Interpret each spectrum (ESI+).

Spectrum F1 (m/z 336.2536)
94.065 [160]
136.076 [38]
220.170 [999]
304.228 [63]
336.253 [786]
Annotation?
Likely formula C20H33NO3 ([M+H]+, ion C20H34NO3+). Eluted at 14.5 min.
Assigned peaks: m/z 336.253 C20H34NO3+ precursor | m/z 304.228 C19H30NO2+ | m/z 220.170 C14H22NO+ | m/z 94.065 C6H8N+

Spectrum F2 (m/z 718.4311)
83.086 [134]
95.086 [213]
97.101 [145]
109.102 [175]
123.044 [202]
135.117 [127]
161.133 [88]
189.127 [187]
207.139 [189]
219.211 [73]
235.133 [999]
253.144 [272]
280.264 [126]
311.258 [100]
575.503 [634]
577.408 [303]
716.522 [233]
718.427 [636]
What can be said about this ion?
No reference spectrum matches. Formula: undetermined. Fragments with one fitting formula: 161.133 C12H17+, 135.117 C10H15+, 123.044 C7H7O2+, 109.102 C8H13+, 97.101 C7H13+, 95.086 C7H11+, 83.086 C6H11+. Eluted at 14.6 min.

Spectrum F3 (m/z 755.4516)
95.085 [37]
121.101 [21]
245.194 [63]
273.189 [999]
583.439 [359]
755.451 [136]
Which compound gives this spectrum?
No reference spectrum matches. Ranked ion formulas (unconfirmed): C39H67N2O10S+ 0.08. Eluted at 14.7 min.

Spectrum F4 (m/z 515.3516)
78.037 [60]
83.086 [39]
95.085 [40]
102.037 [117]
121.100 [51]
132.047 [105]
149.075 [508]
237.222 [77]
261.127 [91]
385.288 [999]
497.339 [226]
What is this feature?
Likely formula C27H50N2O5S ([M+H]+, ion C27H51N2O5S+). Eluted at 14.9 min.
Assigned peaks: m/z 497.339 C27H49N2O4S+ | m/z 385.288 C21H41N2O2S+ | m/z 237.222 C16H29O+ | m/z 149.075 C5H13N2OS+ | m/z 132.047 C5H10NOS+ | m/z 102.037 C4H8NS+ | m/z 78.037 C2H8NS+
Structure candidates for C27H50N2O5S [M+H]+, most likely first: CCCCCCC=CCCCCCCCC(=O)SCCNC(=O)CCNC(=O)C(O)C(C)(C)CO (in silico) 0.17 | not listed 0.83

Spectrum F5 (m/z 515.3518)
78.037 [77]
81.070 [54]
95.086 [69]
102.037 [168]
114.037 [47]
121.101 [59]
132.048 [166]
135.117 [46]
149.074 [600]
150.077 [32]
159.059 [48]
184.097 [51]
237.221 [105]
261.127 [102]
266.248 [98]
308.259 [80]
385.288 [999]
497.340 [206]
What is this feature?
Likely formula C27H50N2O5S ([M+H]+, ion C27H51N2O5S+). Eluted at 14.9 min.
Assigned peaks: m/z 497.340 C27H49N2O4S+ | m/z 385.288 C21H41N2O2S+ | m/z 308.259 C19H34NO2+ | m/z 266.248 C17H32NO+ | m/z 237.221 C16H29O+ | m/z 184.097 C9H14NO3+ | m/z 159.059 C6H11N2OS+ | m/z 149.074 C5H13N2OS+ | m/z 135.117 C10H15+ | m/z 132.048 C5H10NOS+ | m/z 114.037 C5H8NS+ | m/z 102.037 C4H8NS+ | m/z 95.086 C7H11+ | m/z 81.070 C6H9+ | m/z 78.037 C2H8NS+
Structure candidates for C27H50N2O5S [M+H]+, most likely first: CCCCCCC=CCCCCCCCC(=O)SCCNC(=O)CCNC(=O)C(O)C(C)(C)CO (in silico) 0.17 | not listed 0.83

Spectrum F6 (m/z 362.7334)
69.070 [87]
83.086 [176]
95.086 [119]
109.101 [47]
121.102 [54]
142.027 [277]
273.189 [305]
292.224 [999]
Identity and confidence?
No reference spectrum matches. Formula: undetermined. Fragments with one fitting formula: 95.086 C7H11+, 83.086 C6H11+, 69.070 C5H9+. Eluted at 15.0 min.

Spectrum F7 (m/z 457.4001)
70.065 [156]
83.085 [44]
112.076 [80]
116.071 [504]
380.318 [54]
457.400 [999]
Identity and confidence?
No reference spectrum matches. Ranked ion formulas (unconfirmed): C26H53N2O4+ 0.56. The first would be C26H52N2O4 as [M+H]+. Under C26H53N2O4+: fragments: 116.071 C5H10NO2+, 112.076 C6H10NO+, 83.085 C6H11+, 70.065 C4H8N+. Eluted at 15.0 min.

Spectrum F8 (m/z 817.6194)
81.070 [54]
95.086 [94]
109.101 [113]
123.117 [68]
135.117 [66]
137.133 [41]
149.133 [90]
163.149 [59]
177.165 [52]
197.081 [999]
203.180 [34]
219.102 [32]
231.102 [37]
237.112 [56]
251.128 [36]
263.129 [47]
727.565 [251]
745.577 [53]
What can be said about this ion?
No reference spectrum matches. Formula: undetermined. Fragments with one fitting formula: 163.149 C12H19+, 135.117 C10H15+, 123.117 C9H15+, 109.101 C8H13+, 95.086 C7H11+, 81.070 C6H9+. Eluted at 15.2 min.

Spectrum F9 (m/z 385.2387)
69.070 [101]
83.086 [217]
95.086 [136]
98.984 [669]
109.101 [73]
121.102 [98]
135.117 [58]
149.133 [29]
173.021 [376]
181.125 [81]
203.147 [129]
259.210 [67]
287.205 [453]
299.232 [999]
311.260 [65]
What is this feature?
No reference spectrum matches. Formula: undetermined. Fragments with one fitting formula: 135.117 C10H15+, 109.101 C8H13+, 95.086 C7H11+, 83.086 C6H11+, 69.070 C5H9+. Eluted at 15.2 min.

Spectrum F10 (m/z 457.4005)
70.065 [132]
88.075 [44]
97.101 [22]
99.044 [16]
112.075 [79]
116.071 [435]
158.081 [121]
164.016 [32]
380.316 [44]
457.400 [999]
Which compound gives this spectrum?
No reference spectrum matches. Ranked ion formulas (unconfirmed): C26H53N2O4+ 0.79. The first would be C26H52N2O4 as [M+H]+. Under C26H53N2O4+: peaks explained: 380.316 C23H42NO3+, 158.081 C7H12NO3+, 116.071 C5H10NO2+, 112.075 C6H10NO+, 97.101 C7H13+, 88.075 C4H10NO+, 70.065 C4H8N+. Eluted at 15.3 min.

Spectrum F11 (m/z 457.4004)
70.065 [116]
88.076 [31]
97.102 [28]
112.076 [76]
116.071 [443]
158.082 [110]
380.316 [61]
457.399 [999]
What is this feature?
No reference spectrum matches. Ranked ion formulas (unconfirmed): C26H53N2O4+ 0.80. The first would be C26H52N2O4 as [M+H]+. Under C26H53N2O4+: fragment formulas: 380.316 C23H42NO3+, 158.082 C7H12NO3+, 116.071 C5H10NO2+, 112.076 C6H10NO+, 97.102 C7H13+, 88.076 C4H10NO+, 70.065 C4H8N+. Eluted at 15.3 min.

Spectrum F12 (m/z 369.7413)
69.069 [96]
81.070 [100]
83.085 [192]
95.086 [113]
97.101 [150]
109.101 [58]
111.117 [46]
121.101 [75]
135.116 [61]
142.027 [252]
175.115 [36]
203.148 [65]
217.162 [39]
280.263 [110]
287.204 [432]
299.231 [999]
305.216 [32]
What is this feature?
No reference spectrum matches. Formula: undetermined. Fragments with one fitting formula: 135.116 C10H15+, 109.101 C8H13+, 97.101 C7H13+, 95.086 C7H11+, 83.085 C6H11+, 81.070 C6H9+, 69.069 C5H9+. Eluted at 15.5 min.

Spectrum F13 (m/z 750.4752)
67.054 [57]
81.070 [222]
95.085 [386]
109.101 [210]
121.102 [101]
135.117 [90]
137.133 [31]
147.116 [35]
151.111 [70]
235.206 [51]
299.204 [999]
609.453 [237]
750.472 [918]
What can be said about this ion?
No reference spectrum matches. Formula: undetermined. Fragments with one fitting formula: 135.117 C10H15+, 109.101 C8H13+, 95.085 C7H11+, 81.070 C6H9+, 67.054 C5H7+. Eluted at 15.5 min.

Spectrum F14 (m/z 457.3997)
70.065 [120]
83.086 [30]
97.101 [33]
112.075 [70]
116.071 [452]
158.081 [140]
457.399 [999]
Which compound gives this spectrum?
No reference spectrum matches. Ranked ion formulas (unconfirmed): C26H53N2O4+ 0.78. The first would be C26H52N2O4 as [M+H]+. Under C26H53N2O4+: fragment formulas: 158.081 C7H12NO3+, 116.071 C5H10NO2+, 112.075 C6H10NO+, 97.101 C7H13+, 83.086 C6H11+, 70.065 C4H8N+. Eluted at 15.5 min.

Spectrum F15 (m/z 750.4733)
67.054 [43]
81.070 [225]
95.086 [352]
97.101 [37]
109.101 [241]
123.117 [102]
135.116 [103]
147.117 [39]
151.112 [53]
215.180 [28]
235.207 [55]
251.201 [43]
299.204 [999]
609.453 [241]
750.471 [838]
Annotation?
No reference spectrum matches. Formula: undetermined. Losses from the precursor: C2H8NO4P to 609.453. Fragments with one fitting formula: 151.112 C10H15O+, 135.116 C10H15+, 123.117 C9H15+, 109.101 C8H13+, 95.086 C7H11+, 81.070 C6H9+. Eluted at 15.5 min.

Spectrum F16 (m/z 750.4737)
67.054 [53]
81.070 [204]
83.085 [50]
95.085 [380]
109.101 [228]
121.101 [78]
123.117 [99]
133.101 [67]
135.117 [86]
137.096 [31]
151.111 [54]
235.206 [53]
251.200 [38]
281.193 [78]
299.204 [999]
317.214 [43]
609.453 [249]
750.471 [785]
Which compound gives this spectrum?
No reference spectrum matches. Formula: undetermined. Losses from the precursor: C2H8NO4P to 609.453. Fragments with one fitting formula: 135.117 C10H15+, 133.101 C10H13+, 123.117 C9H15+, 109.101 C8H13+, 95.085 C7H11+, 83.085 C6H11+, 81.070 C6H9+, 67.054 C5H7+. Eluted at 15.5 min.

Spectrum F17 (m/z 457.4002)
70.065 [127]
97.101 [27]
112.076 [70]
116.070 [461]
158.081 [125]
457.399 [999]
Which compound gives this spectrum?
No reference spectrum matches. Ranked ion formulas (unconfirmed): C26H53N2O4+ 0.70. The first would be C26H52N2O4 as [M+H]+. Under C26H53N2O4+: fragment formulas: 158.081 C7H12NO3+, 116.070 C5H10NO2+, 112.076 C6H10NO+, 97.101 C7H13+, 70.065 C4H8N+. Eluted at 15.6 min.

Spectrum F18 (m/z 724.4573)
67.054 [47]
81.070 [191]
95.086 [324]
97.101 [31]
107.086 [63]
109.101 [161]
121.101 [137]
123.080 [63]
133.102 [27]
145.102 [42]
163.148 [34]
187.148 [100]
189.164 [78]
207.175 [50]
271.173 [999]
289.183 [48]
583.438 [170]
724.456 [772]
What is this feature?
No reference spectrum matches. Formula: undetermined. Losses from the precursor: C2H8NO4P to 583.438. Fragments with one fitting formula: 123.080 C8H11O+, 109.101 C8H13+, 107.086 C8H11+, 95.086 C7H11+, 81.070 C6H9+. Eluted at 15.6 min.

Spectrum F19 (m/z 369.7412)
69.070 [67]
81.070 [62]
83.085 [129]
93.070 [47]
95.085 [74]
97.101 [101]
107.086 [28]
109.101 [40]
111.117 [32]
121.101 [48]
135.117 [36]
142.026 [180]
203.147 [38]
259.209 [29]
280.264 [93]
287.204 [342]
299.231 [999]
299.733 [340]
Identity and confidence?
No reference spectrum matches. Formula: undetermined. Fragments with one fitting formula: 97.101 C7H13+, 95.085 C7H11+, 83.085 C6H11+, 81.070 C6H9+, 69.070 C5H9+. Eluted at 15.6 min.

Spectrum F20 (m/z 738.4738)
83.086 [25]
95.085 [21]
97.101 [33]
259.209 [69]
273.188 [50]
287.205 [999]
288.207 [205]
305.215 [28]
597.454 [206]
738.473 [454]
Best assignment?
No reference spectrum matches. Ranked ion formulas (unconfirmed): C37H73NO9PS+ 0.09. Losses from the precursor: C2H8NO4P to 597.454. Eluted at 15.6 min.

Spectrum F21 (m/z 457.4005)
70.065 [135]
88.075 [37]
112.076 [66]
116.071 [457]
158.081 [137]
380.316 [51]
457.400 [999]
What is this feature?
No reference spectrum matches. Ranked ion formulas (unconfirmed): C26H53N2O4+ 0.79. The first would be C26H52N2O4 as [M+H]+. Under C26H53N2O4+: assigned ions: 380.316 C23H42NO3+, 158.081 C7H12NO3+, 116.071 C5H10NO2+, 112.076 C6H10NO+, 88.075 C4H10NO+, 70.065 C4H8N+. Eluted at 15.6 min.

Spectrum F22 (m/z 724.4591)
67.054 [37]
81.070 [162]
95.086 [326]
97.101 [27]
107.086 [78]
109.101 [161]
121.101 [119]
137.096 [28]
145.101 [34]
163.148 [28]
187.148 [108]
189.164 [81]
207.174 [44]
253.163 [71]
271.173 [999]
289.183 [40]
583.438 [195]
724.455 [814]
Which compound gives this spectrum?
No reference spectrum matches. Formula: undetermined. Losses from the precursor: C2H8NO4P to 583.438. Fragments with one fitting formula: 109.101 C8H13+, 107.086 C8H11+, 95.086 C7H11+, 81.070 C6H9+. Eluted at 15.6 min.

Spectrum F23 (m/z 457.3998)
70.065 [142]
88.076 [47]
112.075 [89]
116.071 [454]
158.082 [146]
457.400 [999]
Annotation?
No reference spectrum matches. Ranked ion formulas (unconfirmed): C26H53N2O4+ 0.61. The first would be C26H52N2O4 as [M+H]+. Under C26H53N2O4+: assigned ions: 158.082 C7H12NO3+, 116.071 C5H10NO2+, 112.075 C6H10NO+, 88.076 C4H10NO+, 70.065 C4H8N+. Eluted at 15.6 min.

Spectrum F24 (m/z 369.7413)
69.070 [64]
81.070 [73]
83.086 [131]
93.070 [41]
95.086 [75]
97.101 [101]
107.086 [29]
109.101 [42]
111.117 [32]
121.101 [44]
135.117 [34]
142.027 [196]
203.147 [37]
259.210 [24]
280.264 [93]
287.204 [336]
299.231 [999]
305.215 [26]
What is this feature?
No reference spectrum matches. Formula: undetermined. Fragments with one fitting formula: 97.101 C7H13+, 95.086 C7H11+, 83.086 C6H11+, 81.070 C6H9+, 69.070 C5H9+. Eluted at 15.6 min.

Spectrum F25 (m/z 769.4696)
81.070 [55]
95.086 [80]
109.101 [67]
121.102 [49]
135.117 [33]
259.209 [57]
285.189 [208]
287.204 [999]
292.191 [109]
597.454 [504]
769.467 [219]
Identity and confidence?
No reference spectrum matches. Formula: undetermined. Fragments with one fitting formula: 109.101 C8H13+, 95.086 C7H11+, 81.070 C6H9+. Eluted at 15.7 min.

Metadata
Organism or sample type: Vibrio
Mass spectrometer: impact II
Study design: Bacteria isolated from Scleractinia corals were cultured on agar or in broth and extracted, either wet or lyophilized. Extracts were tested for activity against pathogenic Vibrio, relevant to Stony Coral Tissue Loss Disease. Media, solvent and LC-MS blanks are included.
Strain: Of5-H9
Medium: agar
Extract: Lyophilized
Project: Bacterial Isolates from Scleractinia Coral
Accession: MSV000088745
